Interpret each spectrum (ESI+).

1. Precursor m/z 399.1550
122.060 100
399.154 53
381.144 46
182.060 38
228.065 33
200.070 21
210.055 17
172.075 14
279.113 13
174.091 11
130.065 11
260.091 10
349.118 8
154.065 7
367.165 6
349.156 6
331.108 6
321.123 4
Likely formula C21H22N2O6 ([M+H]+, ion C21H23N2O6+). Observed at 104 s.
Annotated peaks: 399.154 = C21H23N2O6+ (precursor) | 381.144 = C21H21N2O5+ | 349.118 = C20H17N2O4+ | 331.108 = C20H15N2O3+ | 321.123 = C19H17N2O3+ | 279.113 = C17H15N2O2+ | 260.091 = C14H14NO4+ | 228.065 = C13H10NO3+ | 210.055 = C13H8NO2+ | 200.070 = C12H10NO2+ | 182.060 = C12H8NO+ | 174.091 = C11H12NO+ | 172.075 = C11H10NO+ | 154.065 = C11H8N+ | 130.065 = C9H8N+ | 122.060 = C7H8NO+

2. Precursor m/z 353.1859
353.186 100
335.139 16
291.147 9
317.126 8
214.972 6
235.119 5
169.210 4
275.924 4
Tentative composition C21H25N2O3+. This scan alone may not settle the call. Observed at 99 s.

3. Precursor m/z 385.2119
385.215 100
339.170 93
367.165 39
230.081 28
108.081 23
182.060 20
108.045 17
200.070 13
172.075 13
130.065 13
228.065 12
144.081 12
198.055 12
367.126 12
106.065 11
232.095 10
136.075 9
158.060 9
Tentative composition C22H29N2O4+. Observed at 98 s.
Annotated peaks: 385.215 = C22H29N2O4+ (precursor) | 339.170 = C20H23N2O3+ | 232.095 = C13H14NO3+ | 230.081 = C13H12NO3+ | 228.065 = C13H10NO3+ | 200.070 = C12H10NO2+ | 198.055 = C12H8NO2+ | 182.060 = C12H8NO+ | 172.075 = C11H10NO+ | 158.060 = C10H8NO+ | 144.081 = C10H10N+ | 136.075 = C8H10NO+ | 130.065 = C9H8N+ | 108.081 = C7H10N+ | 108.045 = C6H6NO+ | 106.065 = C7H8N+

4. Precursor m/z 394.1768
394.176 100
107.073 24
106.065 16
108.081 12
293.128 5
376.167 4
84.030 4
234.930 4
Likely formula C22H23N3O4 ([M+H]+, ion C22H24N3O4+). This scan alone may not settle the call. Observed at 97 s.
Annotated peaks: 394.176 = C22H24N3O4+ (precursor) | 376.167 = C22H22N3O3+ | 293.128 = C18H17N2O2+ | 108.081 = C7H10N+ | 106.065 = C7H8N+

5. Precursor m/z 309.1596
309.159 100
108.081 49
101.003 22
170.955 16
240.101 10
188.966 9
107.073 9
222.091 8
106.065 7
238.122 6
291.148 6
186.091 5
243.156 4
Likely formula C19H20N2O2 ([M+H]+, ion C19H21N2O2+). Observed at 100 s.
Annotated peaks: 309.159 = C19H21N2O2+ (precursor) | 291.148 = C19H19N2O+ | 240.101 = C15H14NO2+ | 238.122 = C16H16NO+ | 222.091 = C15H12NO+ | 186.091 = C12H12NO+ | 108.081 = C7H10N+ | 106.065 = C7H8N+

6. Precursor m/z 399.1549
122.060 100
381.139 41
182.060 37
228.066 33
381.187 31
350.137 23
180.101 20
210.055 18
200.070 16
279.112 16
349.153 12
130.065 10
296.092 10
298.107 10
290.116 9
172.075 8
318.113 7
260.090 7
Likely formula C21H22N2O6 ([M+H]+, ion C21H23N2O6+). Observed at 101 s.
Annotated peaks: 318.113 = C20H16NO3+ | 298.107 = C17H16NO4+ | 296.092 = C17H14NO4+ | 290.116 = C19H16NO2+ | 279.112 = C17H15N2O2+ | 260.090 = C14H14NO4+ | 228.066 = C13H10NO3+ | 210.055 = C13H8NO2+ | 200.070 = C12H10NO2+ | 182.060 = C12H8NO+ | 180.101 = C10H14NO2+ | 172.075 = C11H10NO+ | 130.065 = C9H8N+ | 122.060 = C7H8NO+

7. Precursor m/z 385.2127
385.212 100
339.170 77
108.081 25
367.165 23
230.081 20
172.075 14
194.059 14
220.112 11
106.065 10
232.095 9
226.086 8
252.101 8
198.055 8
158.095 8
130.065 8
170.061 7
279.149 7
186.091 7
Tentative composition C22H29N2O4+. This scan alone may not settle the call. Observed at 96 s.
Annotated peaks: 385.212 = C22H29N2O4+ (precursor) | 339.170 = C20H23N2O3+ | 279.149 = C18H19N2O+ | 252.101 = C16H14NO2+ | 232.095 = C13H14NO3+ | 230.081 = C13H12NO3+ | 226.086 = C14H12NO2+ | 220.112 = C16H14N+ | 198.055 = C12H8NO2+ | 194.059 = C13H8NO+ | 186.091 = C12H12NO+ | 172.075 = C11H10NO+ | 170.061 = C11H8NO+ | 158.095 = C11H12N+ | 130.065 = C9H8N+ | 108.081 = C7H10N+ | 106.065 = C7H8N+

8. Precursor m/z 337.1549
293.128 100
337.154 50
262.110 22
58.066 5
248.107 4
Tentative composition C20H21N2O3+. May be an in-source fragment. Observed at 103 s.
Annotated peaks: 337.154 = C20H21N2O3+ (precursor) | 293.128 = C18H17N2O2+ | 248.107 = C17H14NO+ | 58.066 = C3H8N+

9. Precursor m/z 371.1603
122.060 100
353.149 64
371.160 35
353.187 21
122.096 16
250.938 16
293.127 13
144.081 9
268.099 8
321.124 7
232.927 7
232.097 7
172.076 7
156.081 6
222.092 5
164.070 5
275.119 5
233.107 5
Tentative composition C20H23N2O5+. Observed at 104 s.
Annotated peaks: 371.160 = C20H23N2O5+ (precursor) | 353.149 = C20H21N2O4+ | 321.124 = C19H17N2O3+ | 293.127 = C18H17N2O2+ | 275.119 = C18H15N2O+ | 268.099 = C16H14NO3+ | 233.107 = C16H13N2+ | 232.097 = C13H14NO3+ | 222.092 = C15H12NO+ | 172.076 = C11H10NO+ | 164.070 = C9H10NO2+ | 156.081 = C11H10N+ | 144.081 = C10H10N+ | 122.096 = C8H12N+ | 122.060 = C7H8NO+

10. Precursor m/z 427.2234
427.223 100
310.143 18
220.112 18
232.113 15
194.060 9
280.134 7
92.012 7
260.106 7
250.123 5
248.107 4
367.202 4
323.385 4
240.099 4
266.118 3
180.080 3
Likely formula C24H30N2O5 ([M+H]+, ion C24H31N2O5+). Observed at 97 s.
Annotated peaks: 427.223 = C24H31N2O5+ (precursor) | 367.202 = C22H27N2O3+ | 310.143 = C19H20NO3+ | 280.134 = C18H18NO2+ | 266.118 = C17H16NO2+ | 250.123 = C17H16NO+ | 248.107 = C17H14NO+ | 232.113 = C17H14N+ | 220.112 = C16H14N+ | 194.060 = C13H8NO+ | 180.080 = C13H10N+

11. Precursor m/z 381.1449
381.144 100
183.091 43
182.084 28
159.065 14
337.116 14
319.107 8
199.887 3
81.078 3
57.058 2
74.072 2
Tentative composition C21H21N2O5+. Observed at 101 s.
Annotated peaks: 381.144 = C21H21N2O5+ (precursor) | 337.116 = C19H17N2O4+ | 319.107 = C19H15N2O3+ | 183.091 = C12H11N2+ | 159.065 = C7H11O4+
Ranked candidates for C21H20N2O5 [M+H]+: 0.35 COc1cc(C2c3[nH]c4ccccc4c3CC3COC(=O)N32)cc(OC)c1O | 0.65 not listed

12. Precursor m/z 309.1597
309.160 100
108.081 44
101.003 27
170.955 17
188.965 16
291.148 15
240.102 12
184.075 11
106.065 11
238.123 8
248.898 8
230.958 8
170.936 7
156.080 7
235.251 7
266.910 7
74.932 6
Likely formula C19H20N2O2 ([M+H]+, ion C19H21N2O2+). Observed at 98 s.
Annotated peaks: 309.160 = C19H21N2O2+ (precursor) | 291.148 = C19H19N2O+ | 240.102 = C15H14NO2+ | 238.123 = C16H16NO+ | 184.075 = C12H10NO+ | 156.080 = C11H10N+ | 108.081 = C7H10N+ | 106.065 = C7H8N+

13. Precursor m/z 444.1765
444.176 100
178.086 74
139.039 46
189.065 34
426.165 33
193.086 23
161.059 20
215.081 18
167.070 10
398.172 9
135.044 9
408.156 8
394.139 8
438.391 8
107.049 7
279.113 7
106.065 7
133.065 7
Losses from the precursor: H2O to 426.165, 2 H2O to 408.156, CH2O2 to 398.172. Tentative formulas, best first: C22H26N3O7+ (93% of fragment height); C18H32NNaO8P+ (96% of fragment height). The first would be C22H25N3O7 as [M+H]+. Assuming C22H26N3O7+: fragment formulas: 426.165 C22H24N3O6+, 408.156 C22H22N3O5+, 398.172 C21H24N3O5+, 394.139 C21H20N3O5+, 279.113 C17H15N2O2+, 215.081 C12H11N2O2+, 193.086 C11H13O3+, 189.065 C10H9N2O2+, 178.086 C10H12NO2+, 167.070 C9H11O3+, 161.059 C10H9O2+, 139.039 C7H7O3+, 135.044 C8H7O2+, 133.065 C9H9O+, 107.049 C7H7O+, 106.065 C7H8N+. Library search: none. Observed at 103 s.

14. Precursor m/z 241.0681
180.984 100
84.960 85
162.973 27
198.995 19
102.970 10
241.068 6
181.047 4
Reads as inorganic or metal-containing ion. Observed at 101 s.

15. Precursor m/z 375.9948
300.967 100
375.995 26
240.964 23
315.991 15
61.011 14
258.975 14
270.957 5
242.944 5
Reads as inorganic or metal-containing ion. Observed at 99 s.

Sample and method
Instrument: LTQ Orbitrap
Preparation in this study: Purified compounds analysed on an LTQ Orbitrap in positive mode.
Run type: standard
Method: LTQ Orbitrap, positive mode
Material: purified plant natural compounds
Data set: MSMS-Chooser-[PF077-STDS-01]
Keywords: Natural Products, Plant isolated compounds
